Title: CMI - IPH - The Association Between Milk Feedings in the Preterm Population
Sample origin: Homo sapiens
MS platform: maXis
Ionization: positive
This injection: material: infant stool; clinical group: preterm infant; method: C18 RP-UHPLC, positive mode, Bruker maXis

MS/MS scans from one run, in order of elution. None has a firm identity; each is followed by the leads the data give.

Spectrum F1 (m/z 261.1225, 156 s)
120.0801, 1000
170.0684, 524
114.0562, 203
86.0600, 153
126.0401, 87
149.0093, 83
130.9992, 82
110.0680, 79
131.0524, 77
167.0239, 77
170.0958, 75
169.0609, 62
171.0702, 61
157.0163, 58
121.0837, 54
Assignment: Tentatively cyclo(Phe-4-Hyp), O=C1C(Cc2ccccc2)N=C(O)C2CC(O)CN12 (C14H16N2O3, [M+H]+). Class: Carboxylic acids and derivatives. (p = 0.69).
Assigned peaks: 86.0600: C4H8NO+; 120.0801: C8H10N+; 169.0609: C7H9N2O3+ (C7H8 lost); 170.0684: C7H10N2O3+•; 170.0958: C12H12N+ (C2H5NO3 lost)
Structure candidates for C14H16N2O3 [M+H]+, most likely first: cyclo(Phe-4-Hyp), O=C1C(Cc2ccccc2)N=C(O)C2CC(O)CN12, p=0.69; cyclo(-L-Phe-D-6-Hyp), O=C1C(Cc2ccccc2)N=C(O)C2(O)CCCN12, p=0.10; something else, p=0.21

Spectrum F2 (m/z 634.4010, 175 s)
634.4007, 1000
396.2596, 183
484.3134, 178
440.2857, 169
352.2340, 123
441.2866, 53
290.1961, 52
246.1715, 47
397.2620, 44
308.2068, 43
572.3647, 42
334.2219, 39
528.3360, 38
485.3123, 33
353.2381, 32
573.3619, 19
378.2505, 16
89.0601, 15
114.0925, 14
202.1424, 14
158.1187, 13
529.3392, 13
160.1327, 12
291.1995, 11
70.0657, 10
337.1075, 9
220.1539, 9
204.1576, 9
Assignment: Small ions: 89.0601 C4H9O2+, 70.0657 C4H8N+.

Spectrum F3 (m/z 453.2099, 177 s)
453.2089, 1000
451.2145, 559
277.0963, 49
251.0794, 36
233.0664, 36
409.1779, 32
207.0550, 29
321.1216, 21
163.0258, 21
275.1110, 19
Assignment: Composition C18H38KO10+; not identified further. Another ion of the same compound would help confirm this.

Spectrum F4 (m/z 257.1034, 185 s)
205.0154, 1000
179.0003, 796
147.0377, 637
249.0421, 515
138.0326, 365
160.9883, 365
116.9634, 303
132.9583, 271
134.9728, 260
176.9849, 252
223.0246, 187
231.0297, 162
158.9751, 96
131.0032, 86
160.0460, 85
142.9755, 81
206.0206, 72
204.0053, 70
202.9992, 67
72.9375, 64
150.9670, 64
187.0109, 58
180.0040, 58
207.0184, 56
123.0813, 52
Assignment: Likely metal adduct ion. (p = 0.71)

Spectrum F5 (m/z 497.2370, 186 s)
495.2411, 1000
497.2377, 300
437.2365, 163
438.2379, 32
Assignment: Composition C20H42KO11+; not identified further. Another ion of the same compound would help confirm this. Much of the strong signal is not assigned to this ion.

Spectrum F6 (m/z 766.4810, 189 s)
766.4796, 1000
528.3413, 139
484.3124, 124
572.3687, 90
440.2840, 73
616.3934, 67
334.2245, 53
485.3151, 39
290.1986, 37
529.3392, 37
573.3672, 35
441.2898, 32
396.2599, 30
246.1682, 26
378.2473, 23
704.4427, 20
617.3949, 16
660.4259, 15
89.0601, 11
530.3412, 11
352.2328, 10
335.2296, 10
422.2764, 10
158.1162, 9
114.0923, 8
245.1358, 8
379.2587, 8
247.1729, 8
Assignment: Small ions: 114.0923 C6H12NO+, 89.0601 C4H9O2+.

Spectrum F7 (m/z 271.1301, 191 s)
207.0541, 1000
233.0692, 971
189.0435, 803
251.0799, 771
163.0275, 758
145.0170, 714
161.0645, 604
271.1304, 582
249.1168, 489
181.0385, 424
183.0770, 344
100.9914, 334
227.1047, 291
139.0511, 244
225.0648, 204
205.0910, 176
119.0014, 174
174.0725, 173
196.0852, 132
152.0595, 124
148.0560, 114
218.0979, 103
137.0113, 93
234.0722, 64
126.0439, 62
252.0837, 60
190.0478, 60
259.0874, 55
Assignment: Likely calcium adduct ion: CaC9H24N2O3Na+. (p = 0.55)

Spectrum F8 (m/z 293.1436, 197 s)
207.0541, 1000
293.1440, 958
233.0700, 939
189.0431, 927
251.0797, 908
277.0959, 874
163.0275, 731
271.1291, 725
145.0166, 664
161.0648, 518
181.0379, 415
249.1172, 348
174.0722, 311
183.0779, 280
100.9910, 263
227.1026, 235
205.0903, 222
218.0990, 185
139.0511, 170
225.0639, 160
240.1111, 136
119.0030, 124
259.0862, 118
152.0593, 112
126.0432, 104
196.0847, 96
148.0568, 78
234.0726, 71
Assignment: Likely calcium adduct ion: CaC15H25O3+. (p = 0.55)

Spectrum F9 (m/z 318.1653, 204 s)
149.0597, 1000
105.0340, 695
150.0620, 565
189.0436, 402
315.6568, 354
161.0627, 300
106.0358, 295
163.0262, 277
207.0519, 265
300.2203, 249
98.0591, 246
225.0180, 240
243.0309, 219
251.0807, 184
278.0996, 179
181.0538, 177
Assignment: Tentative composition C13H24N3O6+. The call may need more than this one scan.

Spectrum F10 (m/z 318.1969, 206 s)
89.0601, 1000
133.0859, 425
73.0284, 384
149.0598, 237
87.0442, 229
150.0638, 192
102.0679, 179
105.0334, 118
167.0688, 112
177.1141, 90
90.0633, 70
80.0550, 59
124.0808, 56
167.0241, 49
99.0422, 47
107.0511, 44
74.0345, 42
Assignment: Small ions: 89.0601 C4H9O2+, 87.0442 C4H7O2+, 73.0284 C3H5O2+. Commonly read as 89.0601 (polyethylene glycol unit), though other structures fit.

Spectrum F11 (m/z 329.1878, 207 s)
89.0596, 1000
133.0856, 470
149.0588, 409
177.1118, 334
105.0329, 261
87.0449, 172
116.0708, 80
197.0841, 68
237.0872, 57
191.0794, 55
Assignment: Small ions: 116.0708 C5H10NO2+, 89.0596 C4H9O2+, 87.0449 C4H7O2+. Commonly read as 89.0596 (polyethylene glycol unit), though other structures fit. Ranked ion formulas (unconfirmed): C17H30O4P+, score 0.27.

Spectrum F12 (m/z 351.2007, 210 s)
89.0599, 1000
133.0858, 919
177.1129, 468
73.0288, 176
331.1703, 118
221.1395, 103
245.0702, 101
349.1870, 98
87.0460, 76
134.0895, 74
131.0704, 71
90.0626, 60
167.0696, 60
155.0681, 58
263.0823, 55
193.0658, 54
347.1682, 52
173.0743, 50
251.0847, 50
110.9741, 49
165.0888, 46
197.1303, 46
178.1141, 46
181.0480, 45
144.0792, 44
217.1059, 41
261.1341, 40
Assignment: Ranked ion formulas (unconfirmed): C16H31O8+, score 0.59. Top candidate: [M+H]+ of C16H30O8. Under C16H31O8+: fragment formulas: 261.1341 C12H21O6+, 221.1395 C10H21O5+, 217.1059 C10H17O5+, 177.1129 C8H17O4+, 167.0696 C9H11O3+, 133.0858 C6H13O3+, 131.0704 C6H11O3+, 89.0599 C4H9O2+, 73.0288 C3H5O2+.

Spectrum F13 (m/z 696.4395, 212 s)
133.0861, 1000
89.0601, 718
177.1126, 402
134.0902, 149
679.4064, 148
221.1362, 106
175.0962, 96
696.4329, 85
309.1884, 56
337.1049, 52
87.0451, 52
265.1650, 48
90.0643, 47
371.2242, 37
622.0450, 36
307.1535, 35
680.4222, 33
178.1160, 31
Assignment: [M+NH4]+ of C30H62O16, probably HO-PEG15-OH, OCCOCCOCCOCCOCCOCCOCCOCCOCCOCCOCCOCCOCCOCCOCCO. Class: Organooxygen compounds. (p = 0.75).
Assigned peaks: 87.0451: C4H7O2+; 89.0601: C4H9O2+ from *CCOCCO; 133.0861: C6H13O3+ from *CCOCCOCCO; 175.0962: C8H15O4+; 177.1126: C8H17O4+ from *CCOCCOCCOCCO; 265.1650: C12H25O6+ from *CCOCCOCCOCCOCCOCCO; 309.1884: C14H29O7+ from *CCOCCOCCOCCOCCOCCOCCO; 679.4064: C30H63O16+ (NH3 lost); 696.4329: precursor
Structure candidates for C30H62O16 [M+NH4]+, most likely first: HO-PEG15-OH, OCCOCCOCCOCCOCCOCCOCCOCCOCCOCCOCCOCCOCCOCCOCCO, p=0.75; something else, p=0.25

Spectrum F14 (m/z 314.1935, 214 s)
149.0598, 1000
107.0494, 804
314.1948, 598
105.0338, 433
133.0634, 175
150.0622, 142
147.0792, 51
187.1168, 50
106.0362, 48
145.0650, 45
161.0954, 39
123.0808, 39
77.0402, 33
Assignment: Small ions: 107.0494 C7H7O+. Ranked ion formulas (unconfirmed): C14H29NNaO5+, score 0.10.

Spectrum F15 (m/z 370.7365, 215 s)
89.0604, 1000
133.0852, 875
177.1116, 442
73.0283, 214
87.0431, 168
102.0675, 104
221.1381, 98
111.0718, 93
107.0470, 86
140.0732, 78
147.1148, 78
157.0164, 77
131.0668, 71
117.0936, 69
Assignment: Small ions: 89.0604 C4H9O2+, 87.0431 C4H7O2+, 73.0283 C3H5O2+. Commonly read as 89.0604 (polyethylene glycol unit), though other structures fit.

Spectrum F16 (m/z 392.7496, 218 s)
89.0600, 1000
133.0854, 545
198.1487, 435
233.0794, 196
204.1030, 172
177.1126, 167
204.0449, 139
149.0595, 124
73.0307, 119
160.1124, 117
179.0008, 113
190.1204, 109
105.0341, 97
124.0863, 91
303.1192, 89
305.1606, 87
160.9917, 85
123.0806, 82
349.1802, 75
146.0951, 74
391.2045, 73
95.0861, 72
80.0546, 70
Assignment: Small ions: 160.1124 C11H14N+, 124.0863 C6H10N3+, 95.0861 C7H11+, 89.0600 C4H9O2+. Commonly read as 89.0600 (polyethylene glycol unit), though other structures fit.

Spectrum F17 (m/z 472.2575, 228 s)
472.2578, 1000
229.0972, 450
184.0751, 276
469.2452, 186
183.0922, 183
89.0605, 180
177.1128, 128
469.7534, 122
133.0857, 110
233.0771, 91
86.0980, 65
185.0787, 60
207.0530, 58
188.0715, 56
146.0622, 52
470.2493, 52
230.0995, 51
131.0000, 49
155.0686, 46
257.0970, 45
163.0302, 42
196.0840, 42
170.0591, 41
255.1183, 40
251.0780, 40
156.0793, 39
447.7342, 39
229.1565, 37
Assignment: Small ions: 89.0605 C4H9O2+. Commonly read as 89.0605 (polyethylene glycol unit), though other structures fit.

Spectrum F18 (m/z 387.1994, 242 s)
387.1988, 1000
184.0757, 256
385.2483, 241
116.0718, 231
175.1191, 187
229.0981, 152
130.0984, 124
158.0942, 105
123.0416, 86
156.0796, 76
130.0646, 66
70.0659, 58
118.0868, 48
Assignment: Small ions: 130.0646 C9H8N+, 118.0868 C5H12NO2+, 70.0659 C4H8N+. Commonly read as 130.0646 (indole methylene), 70.0659 (proline immonium), though other structures fit.

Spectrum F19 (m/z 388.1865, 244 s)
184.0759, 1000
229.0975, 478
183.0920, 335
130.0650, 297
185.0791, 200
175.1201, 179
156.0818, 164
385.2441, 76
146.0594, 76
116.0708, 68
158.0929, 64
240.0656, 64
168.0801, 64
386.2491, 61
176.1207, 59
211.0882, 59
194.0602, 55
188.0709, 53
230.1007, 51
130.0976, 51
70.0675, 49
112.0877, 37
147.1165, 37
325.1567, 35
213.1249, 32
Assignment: Small ions: 130.0650 C9H8N+, 116.0708 C5H10NO2+. Commonly read as 130.0650 (indole methylene), though other structures fit.
